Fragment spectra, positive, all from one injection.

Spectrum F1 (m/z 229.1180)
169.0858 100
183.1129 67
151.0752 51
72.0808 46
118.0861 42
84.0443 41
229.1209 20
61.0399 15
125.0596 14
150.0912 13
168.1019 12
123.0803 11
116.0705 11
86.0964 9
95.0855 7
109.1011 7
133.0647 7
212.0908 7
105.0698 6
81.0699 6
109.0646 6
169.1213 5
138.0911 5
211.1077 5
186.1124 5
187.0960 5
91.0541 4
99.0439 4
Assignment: [M+H]+ of C10H16N2O4; a weak lead is Pyroglutamylvaline, CC(C)C(NC(=O)C1CCC(=O)N1)C(=O)O or something close to it. Likely class: Carboxylic acids and derivatives. Estimated probability 0.51. RT 0.8 min.
Peak assignments: m/z 72.0808 C4H10N+ | m/z 81.0699 C6H9+ | m/z 84.0443 C4H6NO+ | m/z 86.0964 C5H12N+ | m/z 91.0541 C7H7+ | m/z 95.0855 C7H11+ | m/z 99.0439 C5H7O2+ | m/z 105.0698 C8H9+ | m/z 109.0646 C7H9O+ | m/z 109.1011 C8H13+ | m/z 116.0705 C5H10NO2+ | m/z 118.0861 C5H12NO2+ | m/z 123.0803 C8H11O+ | m/z 125.0596 C7H9O2+ | m/z 133.0647 C9H9O+ (loss of CH8N2O3) | m/z 138.0911 C8H12NO+ (loss of C2H5NO3) | m/z 150.0912 C9H12NO+ (loss of CH5NO3) | m/z 151.0752 C9H11O2+ (loss of CH6N2O2) | m/z 168.1019 C9H14NO2+ (loss of CH3NO2) | m/z 169.0858 C9H13O3+ (loss of CH4N2O) | m/z 183.1129 C9H15N2O2+ (loss of CH2O2) | m/z 186.1124 C9H16NO3+ (loss of HNCO) | m/z 187.0960 C9H15O4+ (loss of CH2N2) | m/z 211.1077 C10H15N2O3+ (loss of H2O) | m/z 212.0908 C10H14NO4+ (loss of NH3)

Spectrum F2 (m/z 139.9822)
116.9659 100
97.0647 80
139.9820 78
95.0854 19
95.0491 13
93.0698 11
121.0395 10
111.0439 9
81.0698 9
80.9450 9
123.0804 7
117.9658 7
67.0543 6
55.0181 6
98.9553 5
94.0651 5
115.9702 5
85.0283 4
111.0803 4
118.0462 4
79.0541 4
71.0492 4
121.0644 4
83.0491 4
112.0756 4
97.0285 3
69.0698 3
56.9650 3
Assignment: Unassigned. RT 0.8 min.

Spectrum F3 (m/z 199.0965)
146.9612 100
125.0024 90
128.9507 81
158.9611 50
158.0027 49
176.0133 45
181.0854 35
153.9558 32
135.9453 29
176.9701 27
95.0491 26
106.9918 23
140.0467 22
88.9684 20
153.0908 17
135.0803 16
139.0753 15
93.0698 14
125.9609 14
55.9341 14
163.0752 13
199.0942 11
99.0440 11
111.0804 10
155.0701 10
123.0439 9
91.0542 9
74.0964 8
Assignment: Ion C10H15O4+, likely [M+H]+ of C10H14O4; structure open. Much of the strong signal is not assigned to this ion. RT 0.8 min.

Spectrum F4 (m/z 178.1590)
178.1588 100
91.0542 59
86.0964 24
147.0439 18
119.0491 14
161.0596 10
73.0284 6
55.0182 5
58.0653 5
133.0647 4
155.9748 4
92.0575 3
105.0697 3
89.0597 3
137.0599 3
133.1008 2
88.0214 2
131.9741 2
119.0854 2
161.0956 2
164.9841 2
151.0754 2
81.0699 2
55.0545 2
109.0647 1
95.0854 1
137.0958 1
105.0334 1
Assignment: Ion C12H20N+, likely [M]+ of C12H20N; structure open. Estimated probability 0.82. RT 0.9 min.
Peak assignments: m/z 58.0653 C3H8N+ | m/z 86.0964 C5H12N+ (loss of C7H8) | m/z 91.0542 C7H7+ (loss of C5H13N) | m/z 105.0697 C8H9+ (loss of C4H11N) | m/z 178.1588 C12H20N+ (precursor)
Ranked candidates for C12H20N [M]+: benzyl-dimethyl-propylazanium, CCC[N+](C)(C)Cc1ccccc1 (0.43) | benzyl-diethyl-methylazanium, CC[N+](C)(CC)Cc1ccccc1 (0.03) | something else (0.54)

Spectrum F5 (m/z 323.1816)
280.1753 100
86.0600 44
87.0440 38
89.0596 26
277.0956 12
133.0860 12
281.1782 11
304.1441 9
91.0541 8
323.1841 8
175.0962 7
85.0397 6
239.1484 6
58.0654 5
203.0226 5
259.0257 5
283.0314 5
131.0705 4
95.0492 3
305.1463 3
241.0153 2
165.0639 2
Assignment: Mass differences fit HNCO to 280.1753. By mass alone: 133.0860 C6H13O3+, 91.0541 C7H7+, 89.0596 C4H9O2+, 87.0440 C4H7O2+, 86.0600 C4H8NO+, 85.0397 C3H5N2O+, 58.0654 C3H8N+. Commonly read as 89.0596 (polyethylene glycol unit), though other structures fit. Formula candidates: C13H27N2O7+ (score 0.18, explains 74%). RT 0.9 min.

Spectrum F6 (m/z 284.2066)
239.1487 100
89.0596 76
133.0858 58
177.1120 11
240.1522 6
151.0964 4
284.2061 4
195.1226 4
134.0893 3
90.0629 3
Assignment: Tentatively 3,6,9,12,15-Pentaoxaheptadecan-1-ol, CCOCCOCCOCCOCCOCCO (C12H26O6, [M+NH4]+). Likely class: Organooxygen compounds. Estimated probability 0.55. RT 0.9 min.
Peak assignments: m/z 89.0596 C4H9O2+ | m/z 133.0858 C6H13O3+ | m/z 239.1487 C10H23O6+ (loss of C2H7N) | m/z 284.2061 C12H30NO6+ (precursor)
Ranked candidates for C12H26O6 [M+NH4]+: 3,6,9,12,15-Pentaoxaheptadecan-1-ol, CCOCCOCCOCCOCCOCCO (0.55) | something else (0.45)

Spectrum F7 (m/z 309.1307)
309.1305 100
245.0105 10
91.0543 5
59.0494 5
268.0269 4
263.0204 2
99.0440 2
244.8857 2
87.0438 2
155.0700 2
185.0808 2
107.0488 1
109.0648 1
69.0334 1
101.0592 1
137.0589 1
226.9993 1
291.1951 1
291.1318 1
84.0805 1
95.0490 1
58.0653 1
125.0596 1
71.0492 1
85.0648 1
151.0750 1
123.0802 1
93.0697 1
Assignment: Best ion formula, uncertain: C14H22NaO6+. This ion alone may not settle the call. Estimated probability 0.69. RT 0.9 min.
Peak assignments: m/z 59.0494 C3H7O+ | m/z 69.0334 C4H5O+ | m/z 71.0492 C4H7O+ | m/z 85.0648 C5H9O+ | m/z 87.0438 C4H7O2+ | m/z 91.0543 C7H7+ | m/z 93.0697 C7H9+ | m/z 95.0490 C6H7O+ | m/z 99.0440 C5H7O2+ | m/z 101.0592 C5H9O2+ | m/z 107.0488 C7H7O+ | m/z 109.0648 C7H9O+ | m/z 123.0802 C8H11O+ | m/z 125.0596 C7H9O2+ | m/z 137.0589 C8H9O2+ | m/z 151.0750 C9H11O2+ | m/z 155.0700 C8H11O3+ | m/z 185.0808 C9H13O4+ | m/z 309.1305 C14H22NaO6+ (precursor)

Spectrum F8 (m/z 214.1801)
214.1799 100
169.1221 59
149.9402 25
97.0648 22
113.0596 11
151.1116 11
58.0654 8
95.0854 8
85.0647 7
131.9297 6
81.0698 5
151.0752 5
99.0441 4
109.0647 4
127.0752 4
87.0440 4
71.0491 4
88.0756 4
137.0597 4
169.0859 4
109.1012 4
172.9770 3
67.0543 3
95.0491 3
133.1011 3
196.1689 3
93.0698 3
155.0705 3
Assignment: Ion C12H24NO2+, likely [M+H]+ of C12H23NO2; structure open. Estimated probability 0.83. RT 0.9 min.
Peak assignments: m/z 58.0654 C3H8N+ | m/z 67.0543 C5H7+ | m/z 71.0491 C4H7O+ | m/z 81.0698 C6H9+ | m/z 85.0647 C5H9O+ | m/z 87.0440 C4H7O2+ | m/z 88.0756 C4H10NO+ | m/z 93.0698 C7H9+ | m/z 95.0491 C6H7O+ | m/z 95.0854 C7H11+ | m/z 97.0648 C6H9O+ | m/z 99.0441 C5H7O2+ | m/z 109.0647 C7H9O+ | m/z 109.1012 C8H13+ | m/z 113.0596 C6H9O2+ | m/z 127.0752 C7H11O2+ (loss of C5H13N) | m/z 133.1011 C10H13+ (loss of C2H11NO2) | m/z 151.1116 C10H15O+ (loss of C2H9NO) | m/z 169.1221 C10H17O2+ (loss of C2H7N) | m/z 196.1689 C12H22NO+ (loss of H2O) | m/z 214.1799 C12H24NO2+ (precursor)

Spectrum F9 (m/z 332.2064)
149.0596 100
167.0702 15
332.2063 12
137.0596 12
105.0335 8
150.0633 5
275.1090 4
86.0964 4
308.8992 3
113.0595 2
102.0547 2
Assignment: Ion C16H30NO6+, likely [M+NH4]+ of C16H26O6; structure open. This scan alone may not settle the call. Estimated probability 0.72. RT 0.9 min.
Peak assignments: m/z 105.0335 C7H5O+ | m/z 137.0596 C8H9O2+ | m/z 149.0596 C9H9O2+ | m/z 167.0702 C9H11O3+ | m/z 332.2063 C16H30NO6+ (precursor)

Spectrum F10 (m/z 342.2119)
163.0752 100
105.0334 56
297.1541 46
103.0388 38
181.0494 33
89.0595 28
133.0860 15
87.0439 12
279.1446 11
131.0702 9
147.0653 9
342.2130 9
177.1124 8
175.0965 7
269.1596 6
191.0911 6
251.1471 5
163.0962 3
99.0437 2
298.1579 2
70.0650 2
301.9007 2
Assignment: Ion C14H32NO8+, likely [M+NH4]+ of C14H28O8; structure open. Estimated probability 0.88. RT 0.9 min.
Peak assignments: m/z 87.0439 C4H7O2+ | m/z 89.0595 C4H9O2+ | m/z 103.0388 C4H7O3+ | m/z 105.0334 C7H5O+ | m/z 131.0702 C6H11O3+ | m/z 133.0860 C6H13O3+ | m/z 147.0653 C6H11O4+ | m/z 163.0752 C10H11O2+ | m/z 175.0965 C8H15O4+ | m/z 177.1124 C8H17O4+ | m/z 181.0494 C9H9O4+ | m/z 269.1596 C11H25O7+ (loss of C3H7NO) | m/z 279.1446 C12H23O7+ (loss of C2H9NO) | m/z 297.1541 C12H25O8+ (loss of C2H7N) | m/z 342.2130 C14H32NO8+ (precursor)
Ranked candidates for C14H28O8 [M+NH4]+: CCOC(=O)COCCOCCOCCOCCOCCO (0.12) | something else (0.88)

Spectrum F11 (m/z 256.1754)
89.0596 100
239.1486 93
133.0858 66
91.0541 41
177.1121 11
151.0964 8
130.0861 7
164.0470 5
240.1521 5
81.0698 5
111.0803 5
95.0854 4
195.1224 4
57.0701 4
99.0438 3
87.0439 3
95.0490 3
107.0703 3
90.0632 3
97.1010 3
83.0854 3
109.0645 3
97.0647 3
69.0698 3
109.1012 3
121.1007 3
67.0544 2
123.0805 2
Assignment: [M+NH4]+ of C10H22O6, probably pentaethylene glycol, OCCOCCOCCOCCOCCO. Likely class: Organooxygen compounds. Estimated probability 0.87. RT 0.9 min.
Peak assignments: m/z 81.0698 C6H9+ | m/z 89.0596 C4H9O2+ (piece *CCOCCO) | m/z 91.0541 C7H7+ | m/z 111.0803 C7H11O+ | m/z 133.0858 C6H13O3+ (piece *CCOCCOCCO) | m/z 151.0964 C6H15O4+ (piece *OCCOCCOCCO) | m/z 177.1121 C8H17O4+ (piece *CCOCCOCCOCCO) | m/z 239.1486 C10H23O6+ (loss of NH3)
Ranked candidates for C10H22O6 [M+NH4]+: pentaethylene glycol, OCCOCCOCCOCCOCCO (0.87) | something else (0.13)

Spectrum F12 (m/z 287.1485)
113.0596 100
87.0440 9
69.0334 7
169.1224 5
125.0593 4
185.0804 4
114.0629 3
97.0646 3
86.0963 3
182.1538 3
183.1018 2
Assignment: Tentatively C=C(C)C(=O)OCCOCCOCCOC(=O)C(=C)C (C14H22O6, [M+H]+). Estimated probability 0.50. RT 0.9 min.
Peak assignments: m/z 69.0334 C4H5O+ | m/z 87.0440 C4H7O2+ | m/z 113.0596 C6H9O2+ | m/z 169.1224 C10H17O2+
Ranked candidates for C14H22O6 [M+H]+: C=C(C)C(=O)OCCOCCOCCOC(=O)C(=C)C (0.50) | something else (0.50)

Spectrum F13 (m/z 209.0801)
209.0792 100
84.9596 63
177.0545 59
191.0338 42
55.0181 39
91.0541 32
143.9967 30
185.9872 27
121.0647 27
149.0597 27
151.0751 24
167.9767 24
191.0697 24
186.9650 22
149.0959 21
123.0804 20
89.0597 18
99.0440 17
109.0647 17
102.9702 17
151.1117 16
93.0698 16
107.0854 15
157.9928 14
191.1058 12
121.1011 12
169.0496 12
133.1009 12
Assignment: Mass differences fit H2O to 191.0697, CH4O to 177.0545, C2H4O2 to 149.0597, C3H2O3 to 123.0804. By mass alone: 169.0496 C8H9O4+, 149.0959 C10H13O+, 133.1009 C10H13+, 123.0804 C8H11O+, 121.1011 C9H13+, 121.0647 C8H9O+, 109.0647 C7H9O+, 107.0854 C8H11+, 99.0440 C5H7O2+, 93.0698 C7H9+, 91.0541 C7H7+, 89.0597 C4H9O2+, 55.0181 C3H3O+. Commonly read as 91.0541 (benzyl or tropylium), 89.0597 (polyethylene glycol unit), though other structures fit. RT 0.9 min.

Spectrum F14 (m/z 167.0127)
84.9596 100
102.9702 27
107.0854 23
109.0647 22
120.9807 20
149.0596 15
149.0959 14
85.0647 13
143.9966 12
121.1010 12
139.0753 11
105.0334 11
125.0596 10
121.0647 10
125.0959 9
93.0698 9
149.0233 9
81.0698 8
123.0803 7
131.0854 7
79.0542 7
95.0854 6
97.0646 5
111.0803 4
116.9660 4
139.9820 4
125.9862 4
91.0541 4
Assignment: Likely inorganic or metal-containing ion. This scan alone may not settle the call. Estimated probability 0.78. RT 1.0 min.

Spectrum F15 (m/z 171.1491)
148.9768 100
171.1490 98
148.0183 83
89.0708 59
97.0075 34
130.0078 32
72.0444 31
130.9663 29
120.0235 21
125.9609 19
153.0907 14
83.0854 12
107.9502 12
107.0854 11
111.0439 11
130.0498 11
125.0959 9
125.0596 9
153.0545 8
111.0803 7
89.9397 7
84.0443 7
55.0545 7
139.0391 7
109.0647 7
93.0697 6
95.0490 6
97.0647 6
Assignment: Best ion formula, uncertain: C9H19N2O+. This scan alone may not settle the call. Much of the strong signal is not assigned to this ion. RT 1.0 min.

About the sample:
Source given for the study: built environment
Instrument: Q Exactive
Preparation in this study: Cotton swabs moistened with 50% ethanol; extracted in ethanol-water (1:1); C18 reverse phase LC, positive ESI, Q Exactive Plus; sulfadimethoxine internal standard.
Extract: 50% ethanol
Setting: research building
Method: C18 positive ESI Q Exactive Plus
Surface location: water_fountain
Material: plastic surface swab
Title: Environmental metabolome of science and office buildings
Keywords: built environment
